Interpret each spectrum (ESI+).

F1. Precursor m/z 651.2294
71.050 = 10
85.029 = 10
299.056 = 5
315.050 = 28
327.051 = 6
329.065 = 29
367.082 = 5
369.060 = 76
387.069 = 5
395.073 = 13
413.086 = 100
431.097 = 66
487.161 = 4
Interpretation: Tentative composition C31H39O15+. Observed at 350 s.

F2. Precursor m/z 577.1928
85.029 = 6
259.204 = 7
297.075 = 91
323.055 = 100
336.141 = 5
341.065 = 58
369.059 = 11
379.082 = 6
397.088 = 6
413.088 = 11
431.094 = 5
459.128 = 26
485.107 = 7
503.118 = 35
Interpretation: Tentative composition C28H33O13+. Observed at 348 s.
Structure candidates for C28H32O13 [M+H]+, most likely first: diandraflavone, COc1cc2oc(-c3ccc(OC4OC(CO)C(O)C(O)C4O)cc3)cc(=O)c2c(O)c1C1CC(O)C(O)C(C)O1: 0.08 | 4'-O-Glucosylaciculatin, COc1cc(O)c2c(=O)cc(-c3ccc(OC4OC(CO)C(O)C(O)C4O)cc3)oc2c1C1CC(O)C(O)C(C)O1: 0.06 | CCOC(=O)C1C(C(=O)OCC2OC(CC(O)CO)C(O)C2O)=Cc2cc(O)c(O)cc2C1c1ccc(O)c(O)c1 (in silico): 0.03 | other: 0.83

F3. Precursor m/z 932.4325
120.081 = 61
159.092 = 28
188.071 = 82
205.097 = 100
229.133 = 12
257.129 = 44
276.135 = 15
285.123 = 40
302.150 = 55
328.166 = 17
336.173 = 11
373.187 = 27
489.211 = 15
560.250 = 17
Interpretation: Small ions: 159.092 C10H11N2+, 120.081 C8H10N+. Often a marker: 159.092 (tryptophan immonium), 120.081 (phenylalanine immonium); isomers are possible. Formula: undetermined. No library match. Observed at 365 s.

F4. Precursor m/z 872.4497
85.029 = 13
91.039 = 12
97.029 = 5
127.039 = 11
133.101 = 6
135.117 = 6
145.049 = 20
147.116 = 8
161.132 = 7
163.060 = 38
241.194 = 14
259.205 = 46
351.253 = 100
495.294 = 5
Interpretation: Small ions: 161.132 C12H17+, 147.116 C11H15+, 127.039 C6H7O3+, 91.039 C3H7O3+, 85.029 C4H5O2+. Formula: undetermined. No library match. Observed at 369 s.

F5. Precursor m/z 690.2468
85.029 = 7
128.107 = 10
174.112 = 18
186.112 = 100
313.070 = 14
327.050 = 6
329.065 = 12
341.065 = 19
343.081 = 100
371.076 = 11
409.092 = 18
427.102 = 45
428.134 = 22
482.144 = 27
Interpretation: Small ions: 128.107 C7H14NO+, 85.029 C4H5O2+. Formula: undetermined. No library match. Observed at 362 s.

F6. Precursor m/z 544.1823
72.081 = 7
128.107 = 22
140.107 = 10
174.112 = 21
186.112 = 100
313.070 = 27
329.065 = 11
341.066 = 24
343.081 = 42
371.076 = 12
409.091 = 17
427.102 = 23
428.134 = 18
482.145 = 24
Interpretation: C27H30NO11+; most likely C27H29NO11 as [M+H]+. No structure assigned. Observed at 362 s.

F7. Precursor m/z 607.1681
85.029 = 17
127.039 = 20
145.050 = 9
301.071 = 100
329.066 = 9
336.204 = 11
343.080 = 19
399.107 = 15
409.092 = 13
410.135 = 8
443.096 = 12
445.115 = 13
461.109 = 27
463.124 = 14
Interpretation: Mass differences fit C6H10O4 to 461.109, C6H10O5 to 445.115. Tentative composition C28H31O15+. Observed at 367 s.

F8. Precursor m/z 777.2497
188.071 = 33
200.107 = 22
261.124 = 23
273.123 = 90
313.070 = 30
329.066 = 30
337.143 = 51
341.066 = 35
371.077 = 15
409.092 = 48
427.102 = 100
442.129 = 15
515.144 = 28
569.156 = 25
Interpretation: Formula: undetermined. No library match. Observed at 364 s.

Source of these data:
Species: Senna hebecarpa
Acquired on: Orbitrap Fusion
Setting: botanical garden, adult live plants
Dataset: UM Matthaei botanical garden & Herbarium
